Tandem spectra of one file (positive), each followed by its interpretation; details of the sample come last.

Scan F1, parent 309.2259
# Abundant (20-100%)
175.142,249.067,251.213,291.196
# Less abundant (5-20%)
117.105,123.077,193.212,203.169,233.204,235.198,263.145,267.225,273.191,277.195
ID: Tentative composition C15H33O6+. This scan alone may not settle the call. Some main peaks are unassigned, so the spectrum may be mixed. RT 3.1 min.

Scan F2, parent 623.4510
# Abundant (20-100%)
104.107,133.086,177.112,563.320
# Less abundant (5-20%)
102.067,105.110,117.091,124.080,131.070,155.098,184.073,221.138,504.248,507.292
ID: Small ions: 133.086 C6H13O3+, 131.070 C6H11O3+, 117.091 C6H13O2+, 104.107 C5H14NO+. Possible markers: 133.086 (polyethylene glycol unit), 104.107 (choline). RT 8.6 min.

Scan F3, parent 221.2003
# Abundant (20-100%)
193.097,203.167 [C14H21N+•]
# Less abundant (5-20%)
121.063,125.065,147.125,161.053,161.904,163.079,165.200,175.074,179.143
# Low abundance (0-5%)
136.158,149.068,150.187
ID: Tentative composition C14H25N2+. Estimated probability 0.52. RT 1.2 min.

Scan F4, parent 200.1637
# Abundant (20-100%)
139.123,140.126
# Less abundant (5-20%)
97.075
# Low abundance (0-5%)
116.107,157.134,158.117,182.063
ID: Tentative composition C11H22NO2+. This spectrum alone may not be enough to confirm it. RT 34.0 min.

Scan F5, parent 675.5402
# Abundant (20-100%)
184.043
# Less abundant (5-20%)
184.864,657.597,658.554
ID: Tentatively the lipid SM 32:1;O2 (C37H75N2O6P, [M+H]+). Estimated probability 0.64. RT 15.6 min.

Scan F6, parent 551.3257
# Abundant (20-100%)
383.140 [C22H24O4P+],439.202 [C26H32O4P+]
# Less abundant (5-20%)
495.264 [C30H40O4P+]
# Low abundance (0-5%)
327.077
ID: [M+H]+ of C34H47O4P; best candidate, uncertain: bis(2,4-ditert-butylphenyl) phenyl phosphate, CC(C)(C)c1ccc(OP(=O)(Oc2ccccc2)Oc2ccc(C(C)(C)C)cc2C(C)(C)C)c(C(C)(C)C)c1. Estimated probability 0.55. RT 14.9 min.
Candidates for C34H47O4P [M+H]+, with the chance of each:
0.55 bis(2,4-ditert-butylphenyl) phenyl phosphate, CC(C)(C)c1ccc(OP(=O)(Oc2ccccc2)Oc2ccc(C(C)(C)C)cc2C(C)(C)C)c(C(C)(C)C)c1
0.45 something else

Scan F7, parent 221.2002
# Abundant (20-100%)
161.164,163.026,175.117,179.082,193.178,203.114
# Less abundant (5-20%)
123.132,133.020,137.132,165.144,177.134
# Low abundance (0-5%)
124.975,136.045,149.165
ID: Small ions: 137.132 C10H17+. RT 10.5 min.

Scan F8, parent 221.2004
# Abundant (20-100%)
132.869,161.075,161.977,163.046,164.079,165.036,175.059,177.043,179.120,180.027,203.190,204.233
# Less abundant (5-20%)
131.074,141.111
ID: Losses from the precursor: H2O to 203.190. RT 32.2 min.

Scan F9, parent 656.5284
# Abundant (20-100%)
133.086,177.112
# Less abundant (5-20%)
97.101 [C7H13+],111.116 [C8H15+],117.091 [C6H13O2+],221.138,313.309 [C20H41O2+],415.253 [C18H39O10+],639.502 [C34H71O10+]
# Low abundance (0-5%)
131.070,175.096,269.284,357.335,656.532 [C34H74NO10+ precursor]
ID: [M+NH4]+ of C34H70O10; a weak lead is CCCCCCCCCCCCCCCCOCCOCCOCCOCCOCCOCCOCCOCCOCCO or something close to it. Estimated probability 0.61. RT 10.0 min.
Candidates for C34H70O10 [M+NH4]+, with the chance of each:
0.61 CCCCCCCCCCCCCCCCOCCOCCOCCOCCOCCOCCOCCOCCOCCO
0.39 something else

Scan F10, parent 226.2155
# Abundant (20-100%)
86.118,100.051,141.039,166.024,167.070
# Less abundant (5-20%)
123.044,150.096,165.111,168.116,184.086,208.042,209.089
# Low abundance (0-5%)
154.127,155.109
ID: Not annotated. RT 33.2 min.

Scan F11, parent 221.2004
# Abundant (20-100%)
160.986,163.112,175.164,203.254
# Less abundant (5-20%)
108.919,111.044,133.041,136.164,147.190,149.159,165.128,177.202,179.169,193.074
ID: Unknown. RT 12.3 min.

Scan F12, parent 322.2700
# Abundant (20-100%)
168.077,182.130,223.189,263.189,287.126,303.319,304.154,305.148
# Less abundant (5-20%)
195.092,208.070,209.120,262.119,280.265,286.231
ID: The ion is C18H37NNaO2+. Another ion of the same compound would help confirm this. RT 8.8 min.

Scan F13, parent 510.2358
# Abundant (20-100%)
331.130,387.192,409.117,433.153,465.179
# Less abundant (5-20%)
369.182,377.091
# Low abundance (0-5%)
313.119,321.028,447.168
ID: Losses from the precursor: C2H7N to 465.179. Tentative formulas, best first: C31H32N3O4+, score 0.48. RT 4.4 min.

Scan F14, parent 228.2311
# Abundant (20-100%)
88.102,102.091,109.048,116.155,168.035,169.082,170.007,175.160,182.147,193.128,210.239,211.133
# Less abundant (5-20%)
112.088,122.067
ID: Tentative composition C14H30NO+. Some main peaks are unassigned, so the spectrum may be mixed. RT 7.5 min.

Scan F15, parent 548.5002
# Abundant (20-100%)
107.049 [C7H7O+],149.059 [C9H9O2+]
# Less abundant (5-20%)
163.111 [C11H15O+],167.070 [C9H11O3+],530.532
# Low abundance (0-5%)
121.065,205.122,219.174 [C15H23O+],264.268 [C18H34N+],282.300,308.293,465.363,485.396,534.197
ID: Likely Irganox 1076, CCCCCCCCCCCCCCCCCCOC(=O)CCc1cc(C(C)(C)C)c(O)c(C(C)(C)C)c1 or a close isomer (C35H62O3, [M+NH4]+). Estimated probability 0.80. RT 23.2 min.
Candidates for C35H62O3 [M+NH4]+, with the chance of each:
0.80 Irganox 1076, CCCCCCCCCCCCCCCCCCOC(=O)CCc1cc(C(C)(C)C)c(O)c(C(C)(C)C)c1
0.20 something else

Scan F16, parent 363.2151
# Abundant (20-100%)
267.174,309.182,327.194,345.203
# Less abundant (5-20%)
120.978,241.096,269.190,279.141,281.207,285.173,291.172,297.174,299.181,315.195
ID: C21H31O5+; most likely C21H30O5 as [M+H]+. No structure assigned. RT 3.0 min.

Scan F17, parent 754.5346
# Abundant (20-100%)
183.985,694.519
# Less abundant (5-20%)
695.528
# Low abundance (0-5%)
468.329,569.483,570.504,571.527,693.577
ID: Tentative composition C42H77NO8P+. Another ion of the same compound would help confirm this. Some main peaks are unassigned, so the spectrum may be mixed. RT 16.4 min.

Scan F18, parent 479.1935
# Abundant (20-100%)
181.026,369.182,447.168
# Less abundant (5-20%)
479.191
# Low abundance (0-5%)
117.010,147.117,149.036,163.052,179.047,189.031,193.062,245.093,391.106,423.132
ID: Losses from the precursor: CH4O to 447.168. Tentative formulas, best first: C21H37O8P2+, score 0.24. RT 5.3 min.

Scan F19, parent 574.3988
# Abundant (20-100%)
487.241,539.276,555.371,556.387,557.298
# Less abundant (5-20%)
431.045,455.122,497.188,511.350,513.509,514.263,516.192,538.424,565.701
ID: Losses from the precursor: HCl to 538.424. RT 5.5 min.

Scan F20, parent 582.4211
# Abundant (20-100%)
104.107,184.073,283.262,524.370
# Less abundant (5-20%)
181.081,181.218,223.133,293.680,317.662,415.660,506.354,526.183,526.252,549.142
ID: Small ions: 104.107 C5H14NO+. Possible markers: 104.107 (choline). RT 8.9 min.

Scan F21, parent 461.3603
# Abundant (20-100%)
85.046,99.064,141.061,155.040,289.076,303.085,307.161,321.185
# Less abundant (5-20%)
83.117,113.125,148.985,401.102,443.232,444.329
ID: Tentative composition C29H49O4+. Another ion of the same compound would help confirm this. Some main peaks are unassigned, so the spectrum may be mixed. RT 32.3 min.

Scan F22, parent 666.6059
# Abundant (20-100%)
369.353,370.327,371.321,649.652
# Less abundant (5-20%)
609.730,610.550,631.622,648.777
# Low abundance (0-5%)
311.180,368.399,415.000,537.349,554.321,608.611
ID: Tentative composition C45H78NO2+. The selected precursor is its M+2 isotope peak. RT 27.8 min.

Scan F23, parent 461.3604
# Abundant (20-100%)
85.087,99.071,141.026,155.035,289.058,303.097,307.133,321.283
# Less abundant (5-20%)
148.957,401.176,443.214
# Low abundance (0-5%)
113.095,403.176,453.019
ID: Tentative composition C29H49O4+. Another ion of the same compound would help confirm this. Some main peaks are unassigned, so the spectrum may be mixed. RT 33.8 min.

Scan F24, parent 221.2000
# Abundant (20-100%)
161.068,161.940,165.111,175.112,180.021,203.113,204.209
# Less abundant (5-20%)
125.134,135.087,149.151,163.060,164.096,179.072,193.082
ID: Unassigned. RT 25.3 min.

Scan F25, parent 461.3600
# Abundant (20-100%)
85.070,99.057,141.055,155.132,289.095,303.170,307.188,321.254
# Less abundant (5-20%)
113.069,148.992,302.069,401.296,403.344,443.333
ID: Tentative composition C29H49O4+. Some main peaks are unassigned, so the spectrum may be mixed. RT 31.1 min.

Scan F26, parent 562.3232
# Abundant (20-100%)
104.107 [C5H14NO+],503.252 [C23H45KO7P+]
# Less abundant (5-20%)
562.324 [C26H54KNO7P+ precursor]
# Low abundance (0-5%)
162.955,447.217,459.220,506.290,543.476
ID: Tentatively the lipid LPC 18:0 (C26H54NO7P, [M+K]+). Estimated probability 0.69. RT 9.0 min.

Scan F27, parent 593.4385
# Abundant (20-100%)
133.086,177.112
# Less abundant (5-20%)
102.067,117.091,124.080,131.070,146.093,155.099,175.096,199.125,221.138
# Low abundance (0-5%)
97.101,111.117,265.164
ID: Tentative formulas, best first: C35H61O7+, score 0.61. If right, neutral C35H60O7, [M+H]+. Assuming C35H61O7+: main product ions: 175.096 C8H15O4+, 131.070 C6H11O3+, 117.091 C6H13O2+, 97.101 C7H13+. RT 10.3 min.

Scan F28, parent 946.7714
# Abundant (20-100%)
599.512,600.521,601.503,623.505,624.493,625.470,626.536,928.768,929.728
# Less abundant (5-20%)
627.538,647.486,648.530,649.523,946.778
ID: Tentative composition C61H102NO6+. The selected precursor is its M+2 isotope peak. RT 26.4 min.

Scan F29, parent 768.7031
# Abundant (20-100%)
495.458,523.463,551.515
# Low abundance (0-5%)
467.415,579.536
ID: Tentative composition C47H94NO6+. RT 27.0 min.

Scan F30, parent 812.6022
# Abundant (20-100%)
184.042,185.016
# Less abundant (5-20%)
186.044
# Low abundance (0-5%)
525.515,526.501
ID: Tentative composition C46H85NO8P+. The selected precursor is its M+2 isotope peak. Estimated probability 0.89. RT 20.5 min.

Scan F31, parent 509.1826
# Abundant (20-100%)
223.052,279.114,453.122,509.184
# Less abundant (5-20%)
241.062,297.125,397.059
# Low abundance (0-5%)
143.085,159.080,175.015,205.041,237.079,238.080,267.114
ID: Likely metal adduct ion. Estimated probability 0.66. RT 12.0 min.

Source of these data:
Species: Homo sapiens
Mass spectrometer: LTQ Velos ETD
Sample: material: blood plasma; clinical group: undiagnosed disease network participant (proband or relative); method: LC-MS/MS lipidomics positive mode
Data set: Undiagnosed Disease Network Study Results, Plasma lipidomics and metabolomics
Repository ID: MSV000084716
